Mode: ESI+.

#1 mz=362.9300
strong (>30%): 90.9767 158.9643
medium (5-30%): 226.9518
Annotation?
Likely salt cluster ion: C2H9O10SNa6+. (p = 0.97). It comes off at 708 s.

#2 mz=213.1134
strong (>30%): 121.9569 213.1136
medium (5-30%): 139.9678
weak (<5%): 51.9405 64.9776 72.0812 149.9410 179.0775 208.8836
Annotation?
Likely inorganic or metal-containing ion. (p = 0.80). It comes off at 711 s.

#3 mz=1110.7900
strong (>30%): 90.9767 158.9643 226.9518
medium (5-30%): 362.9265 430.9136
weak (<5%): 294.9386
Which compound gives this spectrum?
Likely salt cluster ion: C16H12O28F6Na15+. (p = 0.89). It comes off at 707 s.

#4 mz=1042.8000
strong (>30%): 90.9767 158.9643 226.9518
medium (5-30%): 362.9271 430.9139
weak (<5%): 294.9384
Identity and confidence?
Likely salt cluster ion: C15H11O26F6Na14+. (p = 0.90). It comes off at 708 s.

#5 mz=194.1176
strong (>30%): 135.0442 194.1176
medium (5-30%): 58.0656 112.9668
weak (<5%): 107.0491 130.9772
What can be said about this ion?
[M]+ of C11H16NO2; best candidate, uncertain: (4-carboxyphenyl)methyl-trimethylazanium, C[N+](C)(C)Cc1ccc(C(=O)O)cc1. (p = 0.57). It comes off at 711 s.
Possible structures for C11H16NO2 [M]+ (probability): 0.57 (4-carboxyphenyl)methyl-trimethylazanium, C[N+](C)(C)Cc1ccc(C(=O)O)cc1; 0.06 (3-carboxyphenyl)methyl-trimethylazanium, C[N+](C)(C)Cc1cccc(C(=O)O)c1; 0.37 something else
Fragment ions: 194.1176 precursor; 135.0442 C8H7O2+ (loss of C3H9N); 107.0491 C7H7O+ (loss of C4H9NO); 58.0656 C3H8N+

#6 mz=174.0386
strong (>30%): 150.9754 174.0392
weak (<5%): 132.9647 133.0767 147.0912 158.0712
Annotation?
The ion is C5H5N5NaO+. Another ion of the same compound would help confirm this. It comes off at 707 s.

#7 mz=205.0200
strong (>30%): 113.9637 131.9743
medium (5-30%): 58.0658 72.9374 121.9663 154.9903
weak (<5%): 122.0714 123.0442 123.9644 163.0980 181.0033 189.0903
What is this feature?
Likely iron adduct ion: FeC4H13N4S+. (p = 0.72). It comes off at 706 s.

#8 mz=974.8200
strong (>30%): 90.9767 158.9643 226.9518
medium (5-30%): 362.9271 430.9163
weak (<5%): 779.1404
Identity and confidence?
Likely salt cluster ion: C14H10O24F6Na13+. (p = 0.88). It comes off at 706 s.

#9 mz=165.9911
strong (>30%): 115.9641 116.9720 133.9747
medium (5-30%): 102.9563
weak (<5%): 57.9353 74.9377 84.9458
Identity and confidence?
Likely inorganic or metal-containing ion. (p = 0.80). It comes off at 711 s.

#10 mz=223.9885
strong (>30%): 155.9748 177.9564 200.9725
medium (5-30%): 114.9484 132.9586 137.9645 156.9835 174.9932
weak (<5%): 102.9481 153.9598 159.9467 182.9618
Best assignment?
Likely inorganic or metal-containing ion. (p = 0.80). It comes off at 709 s.

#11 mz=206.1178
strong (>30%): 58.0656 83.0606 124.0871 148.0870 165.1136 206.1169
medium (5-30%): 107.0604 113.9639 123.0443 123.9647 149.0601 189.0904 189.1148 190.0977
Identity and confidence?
The ion is C12H16NO2+. A better scan would help confirm this. It comes off at 708 s.

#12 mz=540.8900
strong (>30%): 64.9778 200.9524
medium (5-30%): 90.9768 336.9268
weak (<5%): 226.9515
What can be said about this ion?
Likely inorganic or metal-containing ion. (p = 0.80). It comes off at 710 s.

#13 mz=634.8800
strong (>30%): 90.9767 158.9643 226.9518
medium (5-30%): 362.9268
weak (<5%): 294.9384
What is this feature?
Likely inorganic or metal-containing ion. (p = 0.80). It comes off at 707 s.

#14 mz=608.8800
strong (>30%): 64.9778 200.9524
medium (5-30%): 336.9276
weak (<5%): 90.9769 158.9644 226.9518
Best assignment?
Likely inorganic or metal-containing ion. (p = 0.80). It comes off at 709 s.

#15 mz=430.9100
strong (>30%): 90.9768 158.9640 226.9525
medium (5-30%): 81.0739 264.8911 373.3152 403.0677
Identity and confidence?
Likely inorganic or metal-containing ion. (p = 0.80). It comes off at 686 s.

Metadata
Organism or sample type: Mus musculus
Mass spectrometer: Q Exactive
Preparation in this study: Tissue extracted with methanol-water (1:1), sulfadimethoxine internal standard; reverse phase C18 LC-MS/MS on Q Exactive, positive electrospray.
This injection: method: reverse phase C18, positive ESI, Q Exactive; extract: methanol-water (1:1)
Title: ABX 3D Mouse Plates 1-16
